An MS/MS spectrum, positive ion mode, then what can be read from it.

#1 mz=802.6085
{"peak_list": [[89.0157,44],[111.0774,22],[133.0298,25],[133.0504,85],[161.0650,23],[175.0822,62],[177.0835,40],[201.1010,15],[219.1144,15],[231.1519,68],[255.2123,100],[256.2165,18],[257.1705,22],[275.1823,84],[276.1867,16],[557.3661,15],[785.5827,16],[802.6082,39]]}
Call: No formula scored well. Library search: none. Observed at 279 s.

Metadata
Source: Pseudo-nitzschia multistriata
Mass spectrometer: impact HD
Study design: and exo-metabolomes of different Pseudo-nitzschia multistriata diatom strains were profiled by LC-MS/MS. Cell pellets (endometabolome) and culture medium extracts (exometabolome) from many strains were analysed, together with medium blanks and QC runs.
Extract: methanol; C18 solid phase extraction
Material: culture supernatant (exometabolome)
Study: Pseudo-nitzschia multistriata
